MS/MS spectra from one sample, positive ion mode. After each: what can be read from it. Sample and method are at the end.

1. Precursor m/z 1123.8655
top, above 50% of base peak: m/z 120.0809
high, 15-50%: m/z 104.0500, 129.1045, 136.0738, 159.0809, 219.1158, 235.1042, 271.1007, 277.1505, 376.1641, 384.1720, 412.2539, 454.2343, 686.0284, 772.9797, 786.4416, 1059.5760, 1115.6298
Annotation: Fragments with one fitting formula: 120.0809 C8H10N+, 104.0500 C7H6N+. Possible markers: 120.0809 (phenylalanine immonium). It comes off at 403 s.

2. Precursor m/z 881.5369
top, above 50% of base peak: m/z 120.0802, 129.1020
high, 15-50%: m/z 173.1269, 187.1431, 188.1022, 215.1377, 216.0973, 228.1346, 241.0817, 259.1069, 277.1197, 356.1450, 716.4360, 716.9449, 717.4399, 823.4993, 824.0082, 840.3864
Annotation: Fragments with one fitting formula: 120.0802 C8H10N+. Possible markers: 120.0802 (phenylalanine immonium). It comes off at 404 s.

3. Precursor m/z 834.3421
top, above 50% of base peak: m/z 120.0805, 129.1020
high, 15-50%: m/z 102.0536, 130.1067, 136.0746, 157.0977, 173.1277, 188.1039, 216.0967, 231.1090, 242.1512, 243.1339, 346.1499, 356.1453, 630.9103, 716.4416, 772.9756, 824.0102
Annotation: Fragments with one fitting formula: 120.0805 C8H10N+, 102.0536 C4H8NO2+. Possible markers: 120.0805 (phenylalanine immonium). It comes off at 404 s.

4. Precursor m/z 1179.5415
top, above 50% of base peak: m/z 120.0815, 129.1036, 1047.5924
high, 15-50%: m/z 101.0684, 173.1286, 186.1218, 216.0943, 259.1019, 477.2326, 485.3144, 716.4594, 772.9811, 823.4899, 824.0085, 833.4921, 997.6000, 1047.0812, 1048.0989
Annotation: Fragments with one fitting formula: 120.0815 C8H10N+. Possible markers: 120.0815 (phenylalanine immonium). It comes off at 406 s.

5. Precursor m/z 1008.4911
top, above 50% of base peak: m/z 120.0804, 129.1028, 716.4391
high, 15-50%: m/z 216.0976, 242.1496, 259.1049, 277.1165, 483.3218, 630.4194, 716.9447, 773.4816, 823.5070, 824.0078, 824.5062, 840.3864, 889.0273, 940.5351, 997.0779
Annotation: Fragments with one fitting formula: 129.1028 C6H13N2O+, 120.0804 C8H10N+. Possible markers: 120.0804 (phenylalanine immonium). It comes off at 406 s.

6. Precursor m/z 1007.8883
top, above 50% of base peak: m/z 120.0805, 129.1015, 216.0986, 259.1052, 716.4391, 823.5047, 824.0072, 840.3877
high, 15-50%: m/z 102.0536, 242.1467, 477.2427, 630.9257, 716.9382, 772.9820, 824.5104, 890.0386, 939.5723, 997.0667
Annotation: Fragments with one fitting formula: 120.0805 C8H10N+, 102.0536 C4H8NO2+. Possible markers: 120.0805 (phenylalanine immonium). It comes off at 409 s.

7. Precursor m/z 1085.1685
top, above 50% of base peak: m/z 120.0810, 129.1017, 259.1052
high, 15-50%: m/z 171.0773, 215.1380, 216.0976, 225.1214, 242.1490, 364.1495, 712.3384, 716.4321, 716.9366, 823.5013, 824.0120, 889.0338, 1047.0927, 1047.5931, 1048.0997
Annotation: Fragments with one fitting formula: 120.0810 C8H10N+. Possible markers: 120.0810 (phenylalanine immonium). It comes off at 412 s.

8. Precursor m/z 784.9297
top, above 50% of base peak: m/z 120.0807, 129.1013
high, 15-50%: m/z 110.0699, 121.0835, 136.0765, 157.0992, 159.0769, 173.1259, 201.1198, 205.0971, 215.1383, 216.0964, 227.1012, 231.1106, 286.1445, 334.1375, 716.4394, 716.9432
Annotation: Fragments with one fitting formula: 136.0765 C8H10NO+, 120.0807 C8H10N+. Possible markers: 136.0765 (tyrosine immonium), 120.0807 (phenylalanine immonium). It comes off at 413 s.

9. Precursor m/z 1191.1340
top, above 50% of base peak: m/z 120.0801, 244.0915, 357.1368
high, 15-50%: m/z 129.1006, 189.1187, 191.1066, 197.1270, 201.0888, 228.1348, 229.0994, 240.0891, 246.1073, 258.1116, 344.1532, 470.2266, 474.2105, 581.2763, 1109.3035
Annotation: Fragments with one fitting formula: 120.0801 C8H10N+. Possible markers: 120.0801 (phenylalanine immonium). It comes off at 425 s.

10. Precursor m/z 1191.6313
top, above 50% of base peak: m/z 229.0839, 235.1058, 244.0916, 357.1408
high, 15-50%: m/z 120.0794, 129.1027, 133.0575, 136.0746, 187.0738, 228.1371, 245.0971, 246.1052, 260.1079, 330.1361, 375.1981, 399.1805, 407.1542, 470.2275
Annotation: Fragments with one fitting formula: 129.1027 C6H13N2O+. It comes off at 432 s.

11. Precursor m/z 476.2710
top, above 50% of base peak: m/z 433.2313 [C19H39NaO7P+]
high, 15-50%: m/z 313.2707 [C19H37O3+], 337.2742, 353.2605, 415.2162, 434.2306
mid, 4-15%: m/z 120.9659, 161.1196, 176.9903, 187.9639, 213.9737, 239.2328, 309.3244, 314.2784, 329.9014, 383.1548, 435.2408, 436.1994
Annotation: A weak lead: LPE 16:0, C21H44NO7P, [M+Na]+. Confidence 0.53. It comes off at 515 s.

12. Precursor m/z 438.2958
top, above 50% of base peak: m/z 266.2837 [C18H36N+]
high, 15-50%: m/z 267.2852, 284.2899
mid, 4-15%: m/z 112.9982 [CH6O4P+], 136.9149, 155.0022, 169.0384, 172.9525, 174.9132, 238.9621, 251.0450, 265.7892, 275.0805, 308.9640, 337.1817, 364.2615 [C18H39NO4P+], 420.2831 [C21H43NO5P+], 438.2923 [C21H45NO6P+ precursor]
Annotation: A weak lead: LPE O-16:1, C21H44NO6P, [M+H]+. Confidence 0.66. It comes off at 560 s.

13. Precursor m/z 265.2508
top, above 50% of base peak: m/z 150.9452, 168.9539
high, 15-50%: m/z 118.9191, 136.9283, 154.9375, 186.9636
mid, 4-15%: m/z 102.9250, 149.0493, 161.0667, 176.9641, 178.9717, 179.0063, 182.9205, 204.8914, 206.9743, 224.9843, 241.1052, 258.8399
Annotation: Tentative composition C18H33O+. A better scan would help confirm this. Some main peaks are unassigned, so the spectrum may be mixed. It comes off at 587 s.

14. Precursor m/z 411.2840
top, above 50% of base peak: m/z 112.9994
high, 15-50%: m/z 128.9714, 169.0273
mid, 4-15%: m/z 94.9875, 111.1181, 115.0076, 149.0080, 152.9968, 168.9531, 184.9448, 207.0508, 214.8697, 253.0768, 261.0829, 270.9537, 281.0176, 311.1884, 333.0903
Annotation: Tentative composition C20H44O6P+. A better scan would help confirm this. Some main peaks are unassigned, so the spectrum may be mixed. It comes off at 590 s.

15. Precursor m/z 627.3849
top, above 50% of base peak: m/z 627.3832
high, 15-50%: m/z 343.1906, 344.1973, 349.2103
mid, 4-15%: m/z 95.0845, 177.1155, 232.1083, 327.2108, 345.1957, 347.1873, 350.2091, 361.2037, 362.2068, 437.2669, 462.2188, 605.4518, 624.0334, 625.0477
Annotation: Not annotated. It comes off at 657 s.

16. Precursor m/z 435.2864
top, above 50% of base peak: m/z 112.9988 [CH6O4P+], 169.0255 [C4H10O5P+]
mid, 4-15%: m/z 94.9874, 95.0873, 134.9450, 153.0534 [C8H9O3+], 157.9849, 169.0592, 199.0312, 232.9368, 242.9567, 248.8269, 286.8056, 345.1699, 365.8326, 368.2423, 393.2285, 418.8636
Annotation: Likely formula C22H43O6P ([M+H]+, ion C22H44O6P+). A better scan would help confirm this. Confidence 0.82. It comes off at 728 s.
Ranked candidates for C22H43O6P [M+H]+: 12% CCCCCCCCC=CCCCCCCC=COCC(O)COP(=O)(O)OC (in silico); 88% not listed

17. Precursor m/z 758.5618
top, above 50% of base peak: m/z 184.0731 [C5H15NO4P+]
mid, 4-15%: m/z 145.0959, 183.9547, 185.0749, 186.0861, 252.8775, 329.1141, 405.7465, 506.6776, 553.3976 [C32H58O5P+], 566.4185 [C29H61NO7P+], 587.6490, 617.5259 [C36H74O5P+], 699.5551, 712.9839, 749.5129, 756.5006, 758.5507
Annotation: Tentative composition C42H81NO8P+. Confidence 0.58. It comes off at 802 s.

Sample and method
Sample origin: Homo sapiens
MS platform: maXis
Sample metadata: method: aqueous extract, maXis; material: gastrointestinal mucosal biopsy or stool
Study: Human dataset
